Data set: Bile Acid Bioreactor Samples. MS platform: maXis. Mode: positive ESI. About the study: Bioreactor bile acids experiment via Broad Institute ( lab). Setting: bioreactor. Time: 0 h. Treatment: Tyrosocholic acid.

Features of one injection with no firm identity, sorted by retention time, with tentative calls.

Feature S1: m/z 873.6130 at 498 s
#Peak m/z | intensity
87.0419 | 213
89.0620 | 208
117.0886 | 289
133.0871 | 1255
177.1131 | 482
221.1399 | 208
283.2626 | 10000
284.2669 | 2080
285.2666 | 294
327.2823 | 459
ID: Main product ions: 283.2626 C18H35O2+, 133.0871 C6H13O3+. [M+H]+ of C44H88O16; a weak lead is CCCCCCCCCCCCCCCC(=O)OCCOCCOCCOCCOCCOCCOCCOCCOCCOCCOCCOCCOCCOCCO or something close to it. (p = 0.61).
Candidates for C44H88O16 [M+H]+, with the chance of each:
  CCCCCCCCCCCCCCCC(=O)OCCOCCOCCOCCOCCOCCOCCOCCOCCOCCOCCOCCOCCOCCO, p=61%
  other, p=39%

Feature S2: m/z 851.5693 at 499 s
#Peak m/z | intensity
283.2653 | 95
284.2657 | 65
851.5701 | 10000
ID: [M+Na]+ of C42H84O15; a weak lead is CCCCCCCCCCCCCCCC(=O)OCCOCCOCCOCCOCCOCCOCCOCCOCCOCCOCCOCCOCCO or something close to it. This ion alone may not settle the call. (p = 0.69)

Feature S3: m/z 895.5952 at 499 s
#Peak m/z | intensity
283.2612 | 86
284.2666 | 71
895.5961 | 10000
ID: [M+Na]+ of C44H88O16; a weak lead is CCCCCCCCCCCCCCCC(=O)OCCOCCOCCOCCOCCOCCOCCOCCOCCOCCOCCOCCOCCOCCO or something close to it. This scan alone may not settle the call. (p = 0.62).
Candidates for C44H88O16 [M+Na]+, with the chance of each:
  CCCCCCCCCCCCCCCC(=O)OCCOCCOCCOCCOCCOCCOCCOCCOCCOCCOCCOCCOCCOCCO, p=62%
  other, p=38%

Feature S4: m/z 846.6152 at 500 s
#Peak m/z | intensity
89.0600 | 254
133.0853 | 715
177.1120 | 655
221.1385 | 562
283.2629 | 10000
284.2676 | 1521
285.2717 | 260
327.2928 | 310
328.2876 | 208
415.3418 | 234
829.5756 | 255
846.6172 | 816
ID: Assigned ions: 283.2629 C18H35O2+, 133.0853 C6H13O3+. Likely CCCCCCCCCCCCCCCC(=O)OCCOCCOCCOCCOCCOCCOCCOCCOCCOCCOCCOCCOCCO or a close isomer (C42H84O15, [M+NH4]+). (p = 0.72).
Candidates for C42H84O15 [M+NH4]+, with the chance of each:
  CCCCCCCCCCCCCCCC(=O)OCCOCCOCCOCCOCCOCCOCCOCCOCCOCCOCCOCCOCCO, p=72%
  other, p=28%

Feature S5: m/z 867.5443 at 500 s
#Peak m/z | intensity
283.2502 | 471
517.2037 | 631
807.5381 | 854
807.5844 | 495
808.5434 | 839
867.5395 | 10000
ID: Tentative composition C42H84KO15+. This ion alone may not settle the call.

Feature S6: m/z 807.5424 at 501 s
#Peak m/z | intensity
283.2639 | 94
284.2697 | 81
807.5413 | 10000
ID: [M+Na]+ of C40H80O14; a weak lead is CCCCCCCCCCCCCCCC(=O)OCCOCCOCCOCCOCCOCCOCCOCCOCCOCCOCCOCCO or something close to it. This ion alone may not settle the call. (p = 0.67)

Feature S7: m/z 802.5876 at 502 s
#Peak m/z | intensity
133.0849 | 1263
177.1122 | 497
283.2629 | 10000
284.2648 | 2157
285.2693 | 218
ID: Likely CCCCCCCCCCCCCCCC(=O)OCCOCCOCCOCCOCCOCCOCCOCCOCCOCCOCCOCCO or a close isomer (C40H80O14, [M+NH4]+). (p = 0.72).
Candidates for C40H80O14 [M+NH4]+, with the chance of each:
  CCCCCCCCCCCCCCCC(=O)OCCOCCOCCOCCOCCOCCOCCOCCOCCOCCOCCOCCO, p=72%
  other, p=28%

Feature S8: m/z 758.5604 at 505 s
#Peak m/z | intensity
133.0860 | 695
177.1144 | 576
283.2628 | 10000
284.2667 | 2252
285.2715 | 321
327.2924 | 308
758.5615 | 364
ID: Fragment formulas: 283.2628 C18H35O2+, 133.0860 C6H13O3+. Likely CCCCCCCCCCCCCCCC(=O)OCCOCCOCCOCCOCCOCCOCCOCCOCCOCCOCCO or a close isomer (C38H76O13, [M+NH4]+). (p = 0.72).
Candidates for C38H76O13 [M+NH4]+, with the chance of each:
  CCCCCCCCCCCCCCCC(=O)OCCOCCOCCOCCOCCOCCOCCOCCOCCOCCOCCO, p=72%
  other, p=28%

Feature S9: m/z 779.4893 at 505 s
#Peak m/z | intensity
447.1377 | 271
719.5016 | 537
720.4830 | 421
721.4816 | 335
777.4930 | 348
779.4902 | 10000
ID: [M+K]+ of C38H76O13; a weak lead is CCCCCCCCCCCCCCCC(=O)OCCOCCOCCOCCOCCOCCOCCOCCOCCOCCOCCO or something close to it. This ion alone may not settle the call. (p = 0.63)

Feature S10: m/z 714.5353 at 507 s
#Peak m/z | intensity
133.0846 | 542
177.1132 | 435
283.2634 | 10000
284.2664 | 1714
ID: Likely CCCCCCCCCCCCCCCC(=O)OCCOCCOCCOCCOCCOCCOCCOCCOCCOCCO or a close isomer (C36H72O12, [M+NH4]+). (p = 0.73).
Candidates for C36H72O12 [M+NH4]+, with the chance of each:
  CCCCCCCCCCCCCCCC(=O)OCCOCCOCCOCCOCCOCCOCCOCCOCCOCCO, p=73%
  other, p=27%

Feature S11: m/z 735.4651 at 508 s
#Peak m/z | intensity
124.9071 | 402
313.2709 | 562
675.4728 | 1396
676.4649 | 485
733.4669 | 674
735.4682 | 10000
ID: Ion formula C36H72KO12+; adduct and structure open. This ion alone may not settle the call.

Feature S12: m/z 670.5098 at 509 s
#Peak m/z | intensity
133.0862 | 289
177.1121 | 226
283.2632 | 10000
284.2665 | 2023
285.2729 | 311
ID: Likely CCCCCCCCCCCCCCCC(=O)OCCOCCOCCOCCOCCOCCOCCOCCOCCO or a close isomer (C34H68O11, [M+NH4]+). (p = 0.71).
Candidates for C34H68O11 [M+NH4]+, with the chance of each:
  CCCCCCCCCCCCCCCC(=O)OCCOCCOCCOCCOCCOCCOCCOCCOCCO, p=71%
  other, p=29%

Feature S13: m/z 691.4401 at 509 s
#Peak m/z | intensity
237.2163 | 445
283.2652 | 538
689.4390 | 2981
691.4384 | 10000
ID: Ion formula C34H68KO11+; adduct and structure open. This ion alone may not settle the call.

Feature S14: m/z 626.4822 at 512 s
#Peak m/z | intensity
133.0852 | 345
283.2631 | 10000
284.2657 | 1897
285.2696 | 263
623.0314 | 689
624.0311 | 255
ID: [M+NH4]+ of C32H64O10; a weak lead is CCCCCCCCCCCCCCCC(=O)OCCOCCOCCOCCOCCOCCOCCOCCO or something close to it. (p = 0.70).
Candidates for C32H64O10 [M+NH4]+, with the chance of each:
  CCCCCCCCCCCCCCCC(=O)OCCOCCOCCOCCOCCOCCOCCOCCO, p=70%
  other, p=30%

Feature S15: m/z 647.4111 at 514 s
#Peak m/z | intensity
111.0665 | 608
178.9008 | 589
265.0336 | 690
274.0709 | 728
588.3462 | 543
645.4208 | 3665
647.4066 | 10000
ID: Tentative composition C32H64KO10+. This ion alone may not settle the call.

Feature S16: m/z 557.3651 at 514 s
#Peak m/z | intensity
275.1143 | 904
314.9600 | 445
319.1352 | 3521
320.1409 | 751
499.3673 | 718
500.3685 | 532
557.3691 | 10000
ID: Peaks explained: 499.3673 C28H51O7+, 275.1143 C12H19O7+. Likely CCCCCCCCCCCCCCCC(=O)OCCOCCOCCOCCOCCOCC(=O)O or a close isomer (C28H54O9, [M+Na]+). (p = 0.72).
Candidates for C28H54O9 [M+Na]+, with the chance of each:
  CCCCCCCCCCCCCCCC(=O)OCCOCCOCCOCCOCCOCC(=O)O, p=72%
  other, p=28%

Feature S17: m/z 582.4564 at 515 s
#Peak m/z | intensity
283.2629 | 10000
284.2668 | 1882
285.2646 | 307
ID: Likely CCCCCCCCCCCCCCCC(=O)OCCOCCOCCOCCOCCOCCOCCO or a close isomer (C30H60O9, [M+NH4]+). (p = 0.74).
Candidates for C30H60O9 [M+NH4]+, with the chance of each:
  CCCCCCCCCCCCCCCC(=O)OCCOCCOCCOCCOCCOCCOCCO, p=74%
  other, p=26%

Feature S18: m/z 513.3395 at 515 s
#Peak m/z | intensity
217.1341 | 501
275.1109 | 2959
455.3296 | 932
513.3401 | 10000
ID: Likely CCCCCCCCCCCCCCCC(=O)OCCOCCOCCOCCOCC(=O)O or a close isomer (C26H50O8, [M+Na]+). This scan alone may not settle the call. (p = 0.73).
Candidates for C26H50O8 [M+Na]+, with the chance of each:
  CCCCCCCCCCCCCCCC(=O)OCCOCCOCCOCCOCC(=O)O, p=73%
  other, p=27%

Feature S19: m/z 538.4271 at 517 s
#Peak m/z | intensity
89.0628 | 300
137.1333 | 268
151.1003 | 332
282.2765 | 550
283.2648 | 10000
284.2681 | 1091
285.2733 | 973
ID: [M+NH4]+ of C28H56O8; a weak lead is CCCCCCCCCCCCCCCC(=O)OCCOCCOCCOCCOCCOCCO or something close to it. Likely class: Fatty Acyls. This scan alone may not settle the call. (p = 0.67).
Candidates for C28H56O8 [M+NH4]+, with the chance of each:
  CCCCCCCCCCCCCCCC(=O)OCCOCCOCCOCCOCCOCCO, p=67%
  other, p=33%

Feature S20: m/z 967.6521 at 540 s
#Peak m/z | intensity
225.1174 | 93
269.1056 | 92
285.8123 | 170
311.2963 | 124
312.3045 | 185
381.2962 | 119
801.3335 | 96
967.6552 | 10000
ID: Tentative composition C48H96NaO17+. This ion alone may not settle the call.

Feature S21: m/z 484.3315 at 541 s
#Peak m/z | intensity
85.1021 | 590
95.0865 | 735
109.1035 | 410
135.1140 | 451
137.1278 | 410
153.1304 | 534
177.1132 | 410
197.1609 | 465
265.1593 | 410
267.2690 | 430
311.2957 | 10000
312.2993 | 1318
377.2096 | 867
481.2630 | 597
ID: Small ions: 95.0865 C7H11+, 85.1021 C6H13+.

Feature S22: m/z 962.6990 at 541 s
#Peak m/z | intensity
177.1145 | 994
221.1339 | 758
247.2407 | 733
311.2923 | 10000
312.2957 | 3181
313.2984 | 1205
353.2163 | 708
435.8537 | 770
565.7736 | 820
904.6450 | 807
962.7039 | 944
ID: Ion C48H100NO17+, likely [M+NH4]+ of C48H96O17; structure open. This scan alone may not settle the call. (p = 0.86).
Candidates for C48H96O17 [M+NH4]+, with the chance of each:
  CCCCCCCCCCCCCCCCCC(=O)OCCOCCOCCOCCOCCOCCOCCOCCOCCOCCOCCOCCOCCOCCOCCO (in silico), p=16%
  other, p=84%

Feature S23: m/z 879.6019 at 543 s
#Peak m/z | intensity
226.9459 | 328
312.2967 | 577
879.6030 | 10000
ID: Tentative composition C44H88NaO15+. This ion alone may not settle the call.

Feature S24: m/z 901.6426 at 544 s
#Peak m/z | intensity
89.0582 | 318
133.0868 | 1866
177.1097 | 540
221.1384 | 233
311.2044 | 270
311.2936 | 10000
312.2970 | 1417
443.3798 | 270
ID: Peaks explained: 311.2936 C20H39O2+, 133.0868 C6H13O3+. Tentative composition C46H93O16+. (p = 0.62).
Candidates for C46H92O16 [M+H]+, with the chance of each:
  CCCCCCCCCCCCCCCCCC(=O)OCCOCCOCCOCCOCCOCCOCCOCCOCCOCCOCCOCCOCCOCCO, p=49%
  other, p=51%

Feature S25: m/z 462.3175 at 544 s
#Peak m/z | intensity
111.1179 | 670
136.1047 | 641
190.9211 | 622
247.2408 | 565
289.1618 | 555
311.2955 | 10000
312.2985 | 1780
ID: Tentative composition C27H44NO5+. This scan alone may not settle the call. (p = 0.69).
Candidates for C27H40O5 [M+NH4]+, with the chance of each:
  CC1CCC2(OC1)OC1CC3C4CCC5CC(O)CCC5(C)C4C(=O)C(=O)C3(C)C1C2C, p=6%
  Nummularogenin, CC1CCC2(OC1)OC1CC3C4CCC5CC(O)C(=O)CC5(C)C4CC(=O)C3(C)C1C2C, p=4%
  other, p=90%

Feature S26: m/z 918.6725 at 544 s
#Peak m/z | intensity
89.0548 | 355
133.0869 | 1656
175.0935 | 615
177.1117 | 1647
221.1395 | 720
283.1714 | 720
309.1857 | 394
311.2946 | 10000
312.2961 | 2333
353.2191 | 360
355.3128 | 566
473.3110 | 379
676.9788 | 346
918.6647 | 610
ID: Fragment formulas: 311.2946 C20H39O2+, 177.1117 C8H17O4+, 133.0869 C6H13O3+. [M+NH4]+ of C46H92O16; a weak lead is CCCCCCCCCCCCCCCCCC(=O)OCCOCCOCCOCCOCCOCCOCCOCCOCCOCCOCCOCCOCCOCCO or something close to it. (p = 0.53).
Candidates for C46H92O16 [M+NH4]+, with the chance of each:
  CCCCCCCCCCCCCCCCCC(=O)OCCOCCOCCOCCOCCOCCOCCOCCOCCOCCOCCOCCOCCOCCO, p=53%
  other, p=47%

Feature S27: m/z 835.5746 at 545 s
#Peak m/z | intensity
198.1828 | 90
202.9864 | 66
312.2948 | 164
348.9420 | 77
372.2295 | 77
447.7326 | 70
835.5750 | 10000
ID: Ion formula C42H84NaO14+; adduct and structure open. This ion alone may not settle the call.

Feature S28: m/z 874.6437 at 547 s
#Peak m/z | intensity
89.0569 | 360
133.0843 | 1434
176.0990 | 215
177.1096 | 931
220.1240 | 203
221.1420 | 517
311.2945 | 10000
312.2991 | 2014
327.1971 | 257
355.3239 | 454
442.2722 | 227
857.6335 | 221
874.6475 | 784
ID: Ion C44H92NO15+, likely [M+NH4]+ of C44H88O15; structure open. This scan alone may not settle the call. (p = 0.76).
Candidates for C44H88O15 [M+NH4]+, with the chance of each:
  CCCCCCCCCCCCCCCCCC(=O)OCCOCCOCCOCCOCCOCCOCCOCCOCCOCCOCCOCCOCCO (in silico), p=16%
  other, p=84%

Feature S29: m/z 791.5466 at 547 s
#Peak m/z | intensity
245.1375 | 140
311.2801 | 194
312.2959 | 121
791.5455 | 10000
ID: Ion formula C40H80NaO13+; adduct and structure open. This ion alone may not settle the call.
